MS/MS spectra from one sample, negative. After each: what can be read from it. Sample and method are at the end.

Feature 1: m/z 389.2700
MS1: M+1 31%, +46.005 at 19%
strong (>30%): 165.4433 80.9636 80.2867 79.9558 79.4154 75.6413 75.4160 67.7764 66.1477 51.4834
Ion formula probably C24H37O4-. A better scan would help confirm this. Much of the strong signal is not assigned to this ion. RT 6.2 min. Energy setting: 60.

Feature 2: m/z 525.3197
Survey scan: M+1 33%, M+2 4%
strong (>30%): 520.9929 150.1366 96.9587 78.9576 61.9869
Ion formula probably C30H46NaO6-. This ion alone may not settle the call. Much of the strong signal is not assigned to this ion. RT 6.4 min. Energy setting: 60.

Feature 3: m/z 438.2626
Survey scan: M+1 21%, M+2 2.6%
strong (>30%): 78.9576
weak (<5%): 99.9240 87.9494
Ion formula probably C20H41NO7P-. RT 6.5 min. Energy setting: 60.

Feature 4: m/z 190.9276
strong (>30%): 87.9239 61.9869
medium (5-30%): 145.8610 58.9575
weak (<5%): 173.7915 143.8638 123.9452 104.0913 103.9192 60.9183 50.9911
Likely inorganic or metal-containing ion. RT 6.4 min. Energy setting: 60.

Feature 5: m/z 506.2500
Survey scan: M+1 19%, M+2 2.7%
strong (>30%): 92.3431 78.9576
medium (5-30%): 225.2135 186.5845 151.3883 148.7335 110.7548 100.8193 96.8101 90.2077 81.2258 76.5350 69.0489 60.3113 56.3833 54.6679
Ion formula probably C21H42NNaO9P-. This ion alone may not settle the call. RT 6.3 min. Energy setting: 60.

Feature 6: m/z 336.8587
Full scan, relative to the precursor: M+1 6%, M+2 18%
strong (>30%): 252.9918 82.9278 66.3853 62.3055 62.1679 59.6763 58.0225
Likely inorganic or metal-containing ion. A better scan would help confirm this. RT 6.3 min. Energy setting: 60.

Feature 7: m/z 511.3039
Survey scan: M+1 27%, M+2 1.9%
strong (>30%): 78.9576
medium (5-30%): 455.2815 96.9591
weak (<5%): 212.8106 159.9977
Ion formula probably C24H48O9P-. RT 6.4 min. Energy setting: 60.

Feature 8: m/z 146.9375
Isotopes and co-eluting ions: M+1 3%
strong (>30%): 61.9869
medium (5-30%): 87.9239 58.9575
Likely inorganic or metal-containing ion. RT 6.2 min. Energy setting: 60.

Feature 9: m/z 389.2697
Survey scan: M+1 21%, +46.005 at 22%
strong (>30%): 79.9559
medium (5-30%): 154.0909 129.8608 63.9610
Ion formula probably C24H37O4-. Much of the strong signal is not assigned to this ion. RT 6.4 min. Energy setting: 60.

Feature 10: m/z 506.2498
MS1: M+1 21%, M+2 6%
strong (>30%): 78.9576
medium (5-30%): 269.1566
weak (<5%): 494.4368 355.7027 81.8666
Ion formula probably C21H42NNaO9P-. This ion alone may not settle the call. RT 6.5 min. Energy setting: 60.

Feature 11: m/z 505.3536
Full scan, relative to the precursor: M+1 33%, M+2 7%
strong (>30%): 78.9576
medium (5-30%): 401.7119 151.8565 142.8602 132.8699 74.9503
Ion formula probably C30H49O6-. A better scan would help confirm this. Much of the strong signal is not assigned to this ion. RT 6.4 min. Energy setting: 60.

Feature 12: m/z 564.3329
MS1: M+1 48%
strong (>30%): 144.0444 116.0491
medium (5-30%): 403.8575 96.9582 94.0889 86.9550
Ion formula probably C27H51NO9P-. A better scan would help confirm this. RT 6.5 min. Energy setting: 60.
Possible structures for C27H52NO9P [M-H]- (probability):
CCCCCCCCCCCCCC(=O)OC(COC(=O)CCCCCCCNC(C)=O)COP(=O)(O)O 0.17
CCCCCCCCCCCCC(=O)OC(COC(=O)CCCCCCCCNC(C)=O)COP(=O)(O)O 0.08
CCCCCCCC(=O)OC(COC(=O)CCCCCCCCCCCCCNC(C)=O)COP(=O)(O)O 0.05
CCCCCCCCC(=O)OC(COC(=O)CCCCCCCCCCCCNC(C)=O)COP(=O)(O)O 0.03
something else 0.67
Assigned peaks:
144.0444 = C2H11NO4P-

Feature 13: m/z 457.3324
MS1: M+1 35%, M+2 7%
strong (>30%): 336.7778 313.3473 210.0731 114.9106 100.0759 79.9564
Ion formula probably C29H45O4-. Much of the strong signal is not assigned to this ion. RT 6.5 min. Energy setting: 60.

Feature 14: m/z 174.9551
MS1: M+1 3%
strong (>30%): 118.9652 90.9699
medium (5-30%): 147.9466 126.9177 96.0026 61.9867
Likely inorganic or metal-containing ion. RT 6.4 min. Energy setting: 60.

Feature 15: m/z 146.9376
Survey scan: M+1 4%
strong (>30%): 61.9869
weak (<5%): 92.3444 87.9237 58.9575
Likely inorganic or metal-containing ion. RT 6.6 min. Energy setting: 60.

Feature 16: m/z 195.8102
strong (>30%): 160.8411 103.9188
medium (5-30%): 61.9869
Likely inorganic or metal-containing ion. A better scan would help confirm this. The spectrum may be mixed. RT 6.3 min. Energy setting: 60.

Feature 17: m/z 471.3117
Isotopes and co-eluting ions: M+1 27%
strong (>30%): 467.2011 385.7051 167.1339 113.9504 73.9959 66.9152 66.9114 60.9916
Ion formula probably C29H43O5-. A better scan would help confirm this. Much of the strong signal is not assigned to this ion. RT 6.4 min. Energy setting: 60.

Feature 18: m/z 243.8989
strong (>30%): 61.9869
Likely inorganic or metal-containing ion. A better scan would help confirm this. RT 6.5 min. Energy setting: 60.

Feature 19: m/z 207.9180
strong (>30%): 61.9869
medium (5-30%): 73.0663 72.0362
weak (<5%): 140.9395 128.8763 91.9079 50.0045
Likely inorganic or metal-containing ion. RT 6.3 min. Energy setting: 60.

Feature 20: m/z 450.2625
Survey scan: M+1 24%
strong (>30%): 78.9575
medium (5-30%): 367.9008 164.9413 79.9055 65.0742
Ion formula probably C21H41NO7P-. A better scan would help confirm this. Much of the strong signal is not assigned to this ion. RT 6.5 min. Energy setting: 60.

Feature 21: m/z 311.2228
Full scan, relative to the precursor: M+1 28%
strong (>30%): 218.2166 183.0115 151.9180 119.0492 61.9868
Ion formula probably C18H31O4-. Much of the strong signal is not assigned to this ion. RT 6.4 min. Energy setting: 60.

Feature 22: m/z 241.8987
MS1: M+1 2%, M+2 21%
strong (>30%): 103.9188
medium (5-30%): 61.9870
Likely inorganic or metal-containing ion. A better scan would help confirm this. RT 6.6 min. Energy setting: 60.

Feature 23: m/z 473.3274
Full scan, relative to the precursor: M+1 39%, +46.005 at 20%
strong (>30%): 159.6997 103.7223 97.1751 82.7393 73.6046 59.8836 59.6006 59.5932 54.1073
Ion formula probably C29H45O5-. A better scan would help confirm this. Much of the strong signal is not assigned to this ion. RT 6.2 min. Energy setting: 60.

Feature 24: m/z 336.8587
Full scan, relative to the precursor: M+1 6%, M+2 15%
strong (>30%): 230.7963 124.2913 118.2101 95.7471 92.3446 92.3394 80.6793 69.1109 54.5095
Likely inorganic or metal-containing ion. A better scan would help confirm this. RT 6.6 min. Energy setting: 60.

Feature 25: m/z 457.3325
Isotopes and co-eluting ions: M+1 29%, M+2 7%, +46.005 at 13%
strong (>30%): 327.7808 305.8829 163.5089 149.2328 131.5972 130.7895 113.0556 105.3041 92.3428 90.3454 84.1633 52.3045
Ion formula probably C29H45O4-. Much of the strong signal is not assigned to this ion. RT 6.3 min. Energy setting: 60.

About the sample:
Species: Rattus norvegicus
Mass spectrometer: Thermo Q Exactive Orbitrap
Material: feces
Health: healthy control
Treatment: normal saline (control)
Sample metadata: duration: 2 weeks; sample source: normal saline; concentration: 0.90%
Dataset: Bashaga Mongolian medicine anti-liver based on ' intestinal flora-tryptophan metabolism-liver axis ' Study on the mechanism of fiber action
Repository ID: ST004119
